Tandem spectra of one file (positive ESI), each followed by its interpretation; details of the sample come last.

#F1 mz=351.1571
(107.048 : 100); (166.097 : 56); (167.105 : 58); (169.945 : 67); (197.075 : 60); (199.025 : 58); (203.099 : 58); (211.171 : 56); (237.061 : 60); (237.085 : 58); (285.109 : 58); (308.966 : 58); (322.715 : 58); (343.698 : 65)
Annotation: Best ion formula, uncertain: C20H24NaO4+. This ion alone may not settle the call. Elutes at 150 s.

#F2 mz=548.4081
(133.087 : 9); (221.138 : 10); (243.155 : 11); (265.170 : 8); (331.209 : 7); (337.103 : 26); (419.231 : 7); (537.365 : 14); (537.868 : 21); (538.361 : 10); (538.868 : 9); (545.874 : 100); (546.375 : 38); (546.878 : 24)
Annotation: Best ion formula, uncertain: C27H59NNaO8+. This ion alone may not settle the call. Much of the strong signal is not assigned to this ion. Elutes at 425 s.

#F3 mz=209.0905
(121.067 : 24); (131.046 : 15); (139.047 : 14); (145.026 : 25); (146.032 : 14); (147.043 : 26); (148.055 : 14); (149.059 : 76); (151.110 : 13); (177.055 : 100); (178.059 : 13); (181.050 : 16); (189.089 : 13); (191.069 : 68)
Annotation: Best ion formula, uncertain: C10H13N2O3+. This scan alone may not settle the call. Elutes at 179 s.

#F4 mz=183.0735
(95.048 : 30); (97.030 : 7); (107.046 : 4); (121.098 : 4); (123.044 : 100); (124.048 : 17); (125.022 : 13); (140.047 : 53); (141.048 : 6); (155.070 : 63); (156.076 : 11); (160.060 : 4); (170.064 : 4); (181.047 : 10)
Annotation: Best ion formula, uncertain: C8H11N2O3+. Elutes at 155 s.
Peaks:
  95.048: C6H7O+ (C2H4N2O2 lost)
  107.046: C2H7N2O3+ (C6H4 lost)
  123.044: C7H7O2+ (CH4N2O lost)
  125.022: C6H5O3+ (C2H6N2 lost)

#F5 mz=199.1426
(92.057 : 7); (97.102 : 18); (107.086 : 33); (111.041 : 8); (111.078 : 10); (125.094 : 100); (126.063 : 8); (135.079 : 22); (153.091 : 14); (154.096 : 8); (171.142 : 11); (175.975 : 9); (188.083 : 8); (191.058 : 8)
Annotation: Best ion formula, uncertain: C10H19N2O2+. This scan alone may not settle the call. Elutes at 255 s.
Peaks:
  97.102: C7H13+
  107.086: C8H11+ (C2H8N2O2 lost)
  125.094: C8H13O+ (C2H6N2O lost)
  135.079: C9H11O+ (CH8N2O lost)
  153.091: C9H13O2+ (CH6N2 lost)

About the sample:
Organism: Homo sapiens
Acquired on: maXis
Preparation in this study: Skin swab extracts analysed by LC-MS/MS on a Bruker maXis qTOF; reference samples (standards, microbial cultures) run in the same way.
Sample metadata: material: skin swab
Project: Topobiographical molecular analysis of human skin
